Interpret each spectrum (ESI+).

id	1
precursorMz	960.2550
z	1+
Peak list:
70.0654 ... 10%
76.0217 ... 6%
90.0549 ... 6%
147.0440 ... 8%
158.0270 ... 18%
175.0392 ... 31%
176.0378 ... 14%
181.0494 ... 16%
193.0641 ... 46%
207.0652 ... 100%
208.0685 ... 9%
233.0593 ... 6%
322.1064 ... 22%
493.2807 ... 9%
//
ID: By mass alone: 90.0549 C3H8NO2+, 70.0654 C4H8N+. tR 2.1 min.

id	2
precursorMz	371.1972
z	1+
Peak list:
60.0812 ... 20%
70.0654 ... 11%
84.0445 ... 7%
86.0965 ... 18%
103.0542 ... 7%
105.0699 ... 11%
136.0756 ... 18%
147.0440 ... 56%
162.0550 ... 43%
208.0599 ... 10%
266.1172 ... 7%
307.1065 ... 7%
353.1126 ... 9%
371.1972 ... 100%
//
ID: By mass alone: 105.0699 C8H9+, 103.0542 C8H7+, 86.0965 C5H12N+, 84.0445 C4H6NO+, 70.0654 C4H8N+, 60.0812 C3H10N+. Ranked ion formulas (unconfirmed): C21H27N2O4+ (88% of fragment height). tR 2.0 min.

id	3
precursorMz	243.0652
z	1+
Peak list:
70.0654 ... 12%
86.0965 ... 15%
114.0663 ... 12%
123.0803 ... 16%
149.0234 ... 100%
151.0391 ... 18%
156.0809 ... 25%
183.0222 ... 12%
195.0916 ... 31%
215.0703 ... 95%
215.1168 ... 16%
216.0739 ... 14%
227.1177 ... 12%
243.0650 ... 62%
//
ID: Losses from the precursor: CO to 215.0703. By mass alone: 86.0965 C5H12N+, 70.0654 C4H8N+. tR 2.0 min.

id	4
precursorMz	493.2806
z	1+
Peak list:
98.0964 ... 20% C6H12N+
100.0757 ... 12% C5H10NO+
112.1120 ... 12% C7H14N+
119.0491 ... 19% C8H7O+
120.0572 ... 12% C8H8O+•
129.1385 ... 9% C7H17N2+
155.1178 ... 43% C8H15N2O+
214.1913 ... 10% C11H24N3O+
229.2023 ... 19% C11H25N4O+
251.0700 ... 24% C16H11O3+
265.0855 ... 59% C17H13O3+
266.0888 ... 10%
464.2539 ... 8% C27H34N3O4+ (CH3N lost)
493.2807 ... 100% precursor
//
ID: Tentatively O=C1C2c3cc(ccc3OC2c2ccc(O)cc2)C2CC(O)=NCCCN1CCCCNCCCN2 or a related isomer (C28H36N4O4, [M+H]+). Likely class: 2-arylbenzofuran flavonoids. Confidence 0.52. tR 2.1 min.
Chance of each structure for C28H36N4O4 [M+H]+: O=C1C2c3cc(ccc3OC2c2ccc(O)cc2)C2CC(O)=NCCCN1CCCCNCCCN2, p=35% | O=C1CC2NCCCNCCCCN(CCCN1)C(=O)C=Cc1ccc(O)c(c1)Oc1ccc2cc1, p=12% | O=C1CC2NCCCNCCCCN(CCCN1)C(=O)C1c3c(cccc32)OC1c1ccc(O)cc1, p=11% | O=C1CC2NCCCCNCCCN(CCCN1)C(=O)C1c3cc2ccc3OC1c1ccc(O)cc1, p=6% | not listed, p=36%

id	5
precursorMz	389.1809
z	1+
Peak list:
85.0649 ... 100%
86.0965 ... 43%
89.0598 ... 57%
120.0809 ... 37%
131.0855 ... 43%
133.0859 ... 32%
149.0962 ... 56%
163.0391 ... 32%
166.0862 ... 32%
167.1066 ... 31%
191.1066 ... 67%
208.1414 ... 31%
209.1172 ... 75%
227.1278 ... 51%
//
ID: Losses from the precursor: C6H10O5 to 227.1278, C6H12O6 to 209.1172. By mass alone: 131.0855 C10H11+, 120.0809 C8H10N+, 89.0598 C4H9O2+, 86.0965 C5H12N+. Ranked ion formulas (unconfirmed): C19H25N4O5+ (100% of fragment height). tR 2.0 min.

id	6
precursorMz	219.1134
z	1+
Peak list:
86.0965 ... 15%
104.0342 ... 6%
112.0393 ... 5% C5H6NO2+
116.0342 ... 10%
120.0808 ... 100% C8H10N+ (C4H5NO2 lost)
121.0842 ... 10%
143.0703 ... 5%
146.0963 ... 10% C10H12N+ (C2H3NO2 lost)
172.0968 ... 31%
174.0909 ... 6% C11H12NO+ (CH3NO lost)
191.1178 ... 12% C11H15N2O+ (CO lost)
219.1131 ... 20% precursor
//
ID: Ion formula probably C12H15N2O2+. Likely class: Carboxylic acids and derivatives. Confidence 0.54. tR 1.9 min.
Chance of each structure for C12H14N2O2 [M+H]+: Cyclo(L-Phe-Ala), CC1NC(=O)C(Cc2ccccc2)NC1=O, p=29% | not listed, p=71%

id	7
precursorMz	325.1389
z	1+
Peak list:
69.0338 ... 10% C4H5O+
70.0655 ... 5% C4H8N+
71.0494 ... 5% C4H7O+
81.0337 ... 15% C5H5O+
84.0809 ... 9% C5H10N+
86.0966 ... 5% C5H12N+
99.0440 ... 9% C5H7O2+
175.0867 ... 6% C10H11N2O+
191.0814 ... 100% C10H11N2O2+
192.0848 ... 12%
307.1277 ... 33% C15H19N2O5+ (H2O lost)
308.1304 ... 6%
325.1351 ... 16%
//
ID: Likely Quinoxalinedione + 2Methyl +, Cc1cc2[nH]c(=O)c(=O)n(CC(O)C(O)C(O)CO)c2cc1C (C15H20N2O6, [M+H]+). Likely class: Diazanaphthalenes. Confidence 0.82. tR 2.0 min.
Chance of each structure for C15H20N2O6 [M+H]+: Quinoxalinedione + 2Methyl +, Cc1cc2[nH]c(=O)c(=O)n(CC(O)C(O)C(O)CO)c2cc1C, p=82% | not listed, p=18%

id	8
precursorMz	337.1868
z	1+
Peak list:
72.0810 ... 5% C4H10N+
114.1025 ... 17% C5H12N3+
115.0865 ... 6% C5H11N2O+
120.0807 ... 4% C8H10N+
131.1291 ... 6% C5H15N4+
147.0440 ... 4% C9H7O2+
175.0389 ... 27% C10H7O3+
207.0652 ... 100% C11H11O4+
208.0685 ... 12%
320.1602 ... 7% C16H22N3O4+ (NH3 lost)
337.1867 ... 63% precursor
//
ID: Likely Sinapoylagmatine, COc1cc(C=CC(=O)NCCCCN=C(N)N)cc(OC)c1O or a close isomer (C16H24N4O4, [M+H]+). Likely class: Cinnamic acids and derivatives. Confidence 0.90. tR 2.0 min.
Chance of each structure for C16H24N4O4 [M+H]+: Sinapoylagmatine, COc1cc(C=CC(=O)NCCCCN=C(N)N)cc(OC)c1O, p=33% | not listed, p=67%

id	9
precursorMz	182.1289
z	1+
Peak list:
81.0701 ... 1% C6H9+
112.1120 ... 4% C7H14N+ (C2H2N2O lost)
113.9636 ... 2%
124.0504 ... 1% C5H6N3O+ (C4H10 lost)
126.0662 ... 11% C5H8N3O+ (C4H8 lost)
139.0740 ... 18% C6H9N3O+•
140.0821 ... 6% C6H10N3O+ (C3H6 lost)
154.1338 ... 1% C8H16N3+ (CO lost)
155.0539 ... 1%
182.1288 ... 100% precursor
//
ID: Ion C9H16N3O+, likely [M+H]+ of C9H15N3O; structure open. Confidence 0.88. tR 2.0 min.

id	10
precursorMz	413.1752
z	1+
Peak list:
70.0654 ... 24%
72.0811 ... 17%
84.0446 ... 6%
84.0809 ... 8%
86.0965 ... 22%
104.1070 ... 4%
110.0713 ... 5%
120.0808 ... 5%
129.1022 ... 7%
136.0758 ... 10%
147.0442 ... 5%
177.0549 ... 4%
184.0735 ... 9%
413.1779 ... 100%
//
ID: By mass alone: 120.0808 C8H10N+, 104.1070 C5H14NO+, 86.0965 C5H12N+, 84.0809 C5H10N+, 84.0446 C4H6NO+, 72.0811 C4H10N+, 70.0654 C4H8N+. Ranked ion formulas (unconfirmed): C15H29N2O11+ (92% of fragment height). tR 2.1 min.

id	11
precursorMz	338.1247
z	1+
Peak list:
70.0655 ... 10% C4H8N+
72.0811 ... 5% C4H10N+
81.0337 ... 4% C5H5O+
84.0809 ... 4% C5H10N+
86.0965 ... 7% C5H12N+
109.0284 ... 4% C6H5O2+
130.0651 ... 100% C9H8N+
131.0685 ... 10%
176.0705 ... 19% C10H10NO2+
177.0546 ... 7% C10H9O3+
//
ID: Tentatively 1-DL-(Indole-3-acetyl)-myo-inositol, O=C(Cc1c[nH]c2ccccc12)OC1C(O)C(O)C(O)C(O)C1O or a related isomer (C16H19NO7, [M+H]+). Confidence 0.50. tR 1.9 min.
Chance of each structure for C16H19NO7 [M+H]+: 1-DL-(Indole-3-acetyl)-myo-inositol, O=C(Cc1c[nH]c2ccccc12)OC1C(O)C(O)C(O)C(O)C1O, p=26% | Iaa-glucose, O=C(Cc1c[nH]c2ccccc12)OC1OC(CO)C(O)C(O)C1O, p=15% | not listed, p=59%

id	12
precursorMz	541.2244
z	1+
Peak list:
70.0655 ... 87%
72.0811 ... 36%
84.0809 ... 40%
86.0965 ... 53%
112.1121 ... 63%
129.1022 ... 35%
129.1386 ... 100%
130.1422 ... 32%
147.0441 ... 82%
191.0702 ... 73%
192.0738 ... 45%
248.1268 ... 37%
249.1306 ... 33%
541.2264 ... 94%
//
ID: By mass alone: 129.1386 C7H17N2+, 112.1121 C7H14N+, 86.0965 C5H12N+, 84.0809 C5H10N+, 72.0811 C4H10N+, 70.0655 C4H8N+. tR 2.1 min.

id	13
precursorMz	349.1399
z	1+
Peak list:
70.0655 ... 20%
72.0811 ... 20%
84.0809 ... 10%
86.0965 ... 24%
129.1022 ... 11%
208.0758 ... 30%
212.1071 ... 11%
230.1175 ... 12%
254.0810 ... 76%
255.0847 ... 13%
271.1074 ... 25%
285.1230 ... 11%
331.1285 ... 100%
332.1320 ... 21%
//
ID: Losses from the precursor: H2O to 331.1285, CH2O2 + H2O to 285.1230. Ranked ion formulas (unconfirmed): C17H21N2O6+ (95% of fragment height). If right, neutral C17H20N2O6, [M+H]+. Under C17H21N2O6+: fragment formulas: 331.1285 C17H19N2O5+, 285.1230 C16H17N2O3+, 271.1074 C15H15N2O3+, 254.0810 C15H12NO3+, 230.1175 C14H16NO2+, 212.1071 C14H14NO+, 208.0758 C14H10NO+, 129.1022 C6H13N2O+, 86.0965 C5H12N+, 84.0809 C5H10N+, 72.0811 C4H10N+, 70.0655 C4H8N+. tR 2.0 min.

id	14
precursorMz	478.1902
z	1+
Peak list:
70.0654 ... 100%
72.0811 ... 45%
84.0446 ... 22%
84.0808 ... 41%
85.0285 ... 41% C4H5O2+
86.0965 ... 89%
110.0713 ... 31%
120.0807 ... 30%
127.0389 ... 39% C6H7O3+
129.1022 ... 33%
163.0755 ... 25% C10H11O2+
167.0701 ... 38% C9H11O3+
209.0806 ... 42% C11H13O4+
213.1120 ... 72% C11H17O4+
//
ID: Ion formula probably C20H32NO12+. This scan alone may not settle the call. Confidence 0.77. tR 2.1 min.

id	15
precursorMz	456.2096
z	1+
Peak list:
70.0654 ... 40% C4H8N+
72.0811 ... 30% C4H10N+
84.0809 ... 12% C5H10N+
85.0285 ... 13% C4H5O2+
86.0965 ... 42% C5H12N+
103.0389 ... 12% C4H7O3+
119.0729 ... 23% C8H9N+•
127.0390 ... 21% C6H7O3+
147.0439 ... 12% C9H7O2+
254.1174 ... 17% C16H16NO2+
269.1281 ... 38% C16H17N2O2+
315.1331 ... 100% C17H19N2O4+
316.1369 ... 19%
428.2184 ... 18% C23H30N3O5+ (CO lost)
//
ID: Tentatively Renieramide, CC(C)CC1NC(=O)C(N)Cc2ccc(O)c(c2)Oc2ccc(cc2)CC(C(=O)O)NC1=O or a related isomer (C24H29N3O6, [M+H]+). Confidence 0.51. tR 2.1 min.
Chance of each structure for C24H29N3O6 [M+H]+: Renieramide, CC(C)CC1NC(=O)C(N)Cc2ccc(O)c(c2)Oc2ccc(cc2)CC(C(=O)O)NC1=O, p=41% | CCC(C)C1NC(=O)C(N)Cc2ccc(O)c(c2)Oc2ccc(cc2)CC(C(=O)O)NC1=O (in silico), p=3% | not listed, p=56%

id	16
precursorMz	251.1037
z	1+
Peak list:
74.0239 ... 12% C2H4NO2+
88.0393 ... 50% C3H6NO2+
91.0542 ... 83% C7H7+
107.0491 ... 13% C7H7O+
116.0342 ... 21% C4H6NO3+
120.0808 ... 16% C8H10N+
134.0447 ... 100% C4H8NO4+
159.0554 ... 12% C9H7N2O+ (C3H8O3 lost)
173.0709 ... 68% C10H9N2O+ (C2H6O3 lost)
187.0871 ... 34% C11H11N2O+ (CH2O2 + H2O lost)
215.0818 ... 85% C12H11N2O2+ (2 H2O lost)
216.0857 ... 12%
233.0933 ... 61% C12H13N2O3+ (H2O lost)
251.1017 ... 92% precursor
//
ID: Ion C12H15N2O4+, likely [M+H]+ of C12H14N2O4; structure open. Confidence 0.73. tR 1.9 min.

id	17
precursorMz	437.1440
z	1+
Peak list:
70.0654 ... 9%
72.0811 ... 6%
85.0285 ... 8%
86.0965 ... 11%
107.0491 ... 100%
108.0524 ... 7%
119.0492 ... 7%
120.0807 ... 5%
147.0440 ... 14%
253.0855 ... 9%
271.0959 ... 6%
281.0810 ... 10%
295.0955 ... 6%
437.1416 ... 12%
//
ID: By mass alone: 120.0807 C8H10N+, 86.0965 C5H12N+, 85.0285 C4H5O2+, 72.0811 C4H10N+, 70.0654 C4H8N+. tR 2.0 min.

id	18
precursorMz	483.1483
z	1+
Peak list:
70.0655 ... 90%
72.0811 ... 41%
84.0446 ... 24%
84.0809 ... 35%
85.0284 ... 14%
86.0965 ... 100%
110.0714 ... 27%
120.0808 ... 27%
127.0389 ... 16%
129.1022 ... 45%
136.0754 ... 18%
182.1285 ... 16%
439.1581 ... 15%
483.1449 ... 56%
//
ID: Losses from the precursor: CO2 to 439.1581. By mass alone: 120.0808 C8H10N+, 86.0965 C5H12N+, 85.0284 C4H5O2+, 84.0809 C5H10N+, 84.0446 C4H6NO+, 72.0811 C4H10N+, 70.0655 C4H8N+. tR 2.1 min.

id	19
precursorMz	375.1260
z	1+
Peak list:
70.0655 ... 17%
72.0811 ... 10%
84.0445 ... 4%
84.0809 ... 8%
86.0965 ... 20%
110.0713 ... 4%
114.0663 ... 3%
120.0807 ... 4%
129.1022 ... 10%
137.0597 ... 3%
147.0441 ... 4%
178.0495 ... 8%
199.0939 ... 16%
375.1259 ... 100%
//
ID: Losses from the precursor: C6H8O6 to 199.0939. By mass alone: 120.0807 C8H10N+, 86.0965 C5H12N+, 84.0809 C5H10N+, 84.0445 C4H6NO+, 72.0811 C4H10N+, 70.0655 C4H8N+. tR 1.9 min.

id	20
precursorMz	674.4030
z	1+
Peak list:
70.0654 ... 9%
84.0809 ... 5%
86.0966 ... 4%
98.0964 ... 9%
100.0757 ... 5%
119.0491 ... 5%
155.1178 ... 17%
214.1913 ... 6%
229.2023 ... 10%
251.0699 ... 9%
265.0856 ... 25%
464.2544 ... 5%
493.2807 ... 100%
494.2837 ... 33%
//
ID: By mass alone: 98.0964 C6H12N+, 70.0654 C4H8N+. tR 2.1 min.

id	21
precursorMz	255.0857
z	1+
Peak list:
72.0811 ... 6%
81.0337 ... 6% C5H5O+
86.0966 ... 6%
120.0807 ... 5%
127.0388 ... 6% C6H7O3+
135.0440 ... 6% C8H7O2+
145.0283 ... 8% C9H5O2+
163.0390 ... 100% C9H7O3+ (C3H8O3 lost)
164.0425 ... 11%
183.0674 ... 7%
184.0567 ... 11%
188.0706 ... 8%
195.0650 ... 8% C10H11O4+ (C2H4O2 lost)
214.0675 ... 30%
//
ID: Ion C12H15O6+, likely [M+H]+ of C12H14O6; structure open. Confidence 0.77. tR 1.9 min.
Chance of each structure for C12H14O6 [M+H]+: O=C(C=Cc1ccc(O)c(O)c1)OCC(O)CO, p=20% | 1,3-dihydroxypropyl 3-(3,4-dihydroxyphenyl)prop-2-enoate, O=C(C=Cc1ccc(O)c(O)c1)OC(O)CCO, p=6% | O=C(C=Cc1ccc(O)c(O)c1)OC(CO)CO, p=4% | not listed, p=70%

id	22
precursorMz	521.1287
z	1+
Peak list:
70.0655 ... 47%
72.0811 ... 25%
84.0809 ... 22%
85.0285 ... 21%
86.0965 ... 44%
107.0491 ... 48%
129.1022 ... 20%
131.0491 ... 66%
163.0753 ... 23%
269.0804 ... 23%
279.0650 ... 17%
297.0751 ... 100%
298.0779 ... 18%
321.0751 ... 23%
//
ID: By mass alone: 86.0965 C5H12N+, 85.0285 C4H5O2+, 84.0809 C5H10N+, 72.0811 C4H10N+, 70.0655 C4H8N+. tR 2.0 min.

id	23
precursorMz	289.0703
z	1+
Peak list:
107.0491 ... 7% C7H7O+
149.0233 ... 50% C8H5O3+
150.0267 ... 4%
153.0181 ... 5% C7H5O4+
215.0702 ... 51% C13H11O3+ (C2H2O3 lost)
216.0737 ... 8%
243.0650 ... 100% C14H11O4+ (CH2O2 lost)
244.0683 ... 18%
271.0597 ... 33% C15H11O5+ (H2O lost)
272.0631 ... 6%
//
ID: [M+H]+ of C15H12O6; best candidate, uncertain: Dihydrokaempferol, O=C1c2c(O)cc(O)cc2OC(c2ccc(O)cc2)C1O. Likely class: Flavonoids. Confidence 0.59. tR 2.0 min.
Chance of each structure for C15H12O6 [M+H]+: Dihydrokaempferol, O=C1c2c(O)cc(O)cc2OC(c2ccc(O)cc2)C1O, p=59% | not listed, p=41%

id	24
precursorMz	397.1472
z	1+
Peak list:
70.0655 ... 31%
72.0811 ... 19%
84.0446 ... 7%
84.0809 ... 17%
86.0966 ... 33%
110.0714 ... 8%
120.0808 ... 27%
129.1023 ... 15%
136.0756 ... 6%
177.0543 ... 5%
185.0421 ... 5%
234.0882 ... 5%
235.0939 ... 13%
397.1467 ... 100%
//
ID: Losses from the precursor: C6H10O5 to 235.0939. By mass alone: 120.0808 C8H10N+, 86.0966 C5H12N+, 84.0809 C5H10N+, 84.0446 C4H6NO+, 72.0811 C4H10N+, 70.0655 C4H8N+. tR 1.9 min.

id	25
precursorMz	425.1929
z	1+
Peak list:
70.0654 ... 11% C4H8N+
72.0811 ... 6% C4H10N+
84.0445 ... 3% C4H6NO+
86.0965 ... 7% C5H12N+
99.0441 ... 3% C5H7O2+
120.0808 ... 4% C8H10N+
127.0390 ... 4% C6H7O3+
136.0756 ... 4% C8H10NO+
147.0916 ... 25% C9H11N2+
281.1492 ... 6% C14H21N2O4+
323.1599 ... 6% C16H23N2O5+
363.1916 ... 10% C19H27N2O5+ (CH2O3 lost)
365.1708 ... 14% C18H25N2O6+ (C2H4O2 lost)
425.1918 ... 100% precursor
//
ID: Ion formula probably C20H29N2O8+. Confidence 0.70. tR 2.1 min.

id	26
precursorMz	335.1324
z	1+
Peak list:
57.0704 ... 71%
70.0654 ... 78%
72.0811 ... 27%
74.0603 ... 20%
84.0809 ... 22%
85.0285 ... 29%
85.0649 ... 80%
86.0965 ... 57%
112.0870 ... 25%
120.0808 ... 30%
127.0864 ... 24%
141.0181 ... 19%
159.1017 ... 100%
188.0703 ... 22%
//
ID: Losses from the precursor: C6H8O6 to 159.1017. By mass alone: 120.0808 C8H10N+, 86.0965 C5H12N+, 85.0285 C4H5O2+, 84.0809 C5H10N+, 74.0603 C3H8NO+, 72.0811 C4H10N+, 70.0654 C4H8N+, 57.0704 C4H9+. tR 2.0 min.

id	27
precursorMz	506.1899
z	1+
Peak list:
70.0655 ... 27% C4H8N+
72.0811 ... 11% C4H10N+
84.0809 ... 11% C5H10N+
86.0965 ... 20% C5H12N+
119.0730 ... 31% C8H9N+•
129.1023 ... 11% C6H13N2O+
136.0757 ... 28% C8H10NO+
252.1017 ... 11% C16H14NO2+
254.1177 ... 19% C16H16NO2+
269.1280 ... 46% C16H17N2O2+
298.1068 ... 14% C17H16NO4+
315.1331 ... 100% C17H19N2O4+
316.1369 ... 19%
478.1969 ... 12% C26H28N3O6+ (CO lost)
//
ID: Ion formula probably C27H28N3O7+. Likely class: Carboxylic acids and derivatives. Confidence 0.76. tR 2.0 min.
Chance of each structure for C27H27N3O7 [M+H]+: NC1Cc2ccc(O)c(c2)Oc2ccc(cc2)CC(C(=O)O)NC(=O)C(Cc2ccc(O)cc2)NC1=O (in silico), p=12% | not listed, p=88%

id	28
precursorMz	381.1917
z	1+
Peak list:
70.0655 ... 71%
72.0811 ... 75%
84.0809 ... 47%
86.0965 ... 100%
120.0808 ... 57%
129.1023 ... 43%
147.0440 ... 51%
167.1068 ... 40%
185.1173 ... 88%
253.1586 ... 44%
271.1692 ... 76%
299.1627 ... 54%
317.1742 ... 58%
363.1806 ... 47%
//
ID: Losses from the precursor: H2O to 363.1806, CH2O2 + H2O to 317.1742. Ranked ion formulas (unconfirmed): C21H25N4O3+ (100% of fragment height); C19H30N2O4P+ (95% of fragment height). If right, neutral C21H24N4O3, [M+H]+. Under C21H25N4O3+: assigned ions: 363.1806 C21H23N4O2+, 271.1692 C18H23O2+, 253.1586 C18H21O+, 185.1173 C10H17O3+, 167.1068 C10H15O2+, 147.0440 C9H7O2+, 129.1023 C6H13N2O+, 120.0808 C8H10N+, 86.0965 C5H12N+, 84.0809 C5H10N+, 72.0811 C4H10N+, 70.0655 C4H8N+. tR 2.0 min.

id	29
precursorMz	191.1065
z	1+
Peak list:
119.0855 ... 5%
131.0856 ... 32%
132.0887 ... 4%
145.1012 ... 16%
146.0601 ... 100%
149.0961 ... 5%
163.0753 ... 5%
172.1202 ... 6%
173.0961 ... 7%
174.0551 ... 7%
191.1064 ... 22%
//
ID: Ion formula C12H15O2+; adduct and structure open. Much of the strong signal is not assigned to this ion. tR 2.0 min.

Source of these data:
Organism or sample type: Mus musculus
MS platform: Q Exactive
Study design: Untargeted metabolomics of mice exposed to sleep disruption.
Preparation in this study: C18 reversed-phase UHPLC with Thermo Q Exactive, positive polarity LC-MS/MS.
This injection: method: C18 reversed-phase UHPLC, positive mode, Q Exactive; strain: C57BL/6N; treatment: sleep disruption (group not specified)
Study: ONR MouseStudy
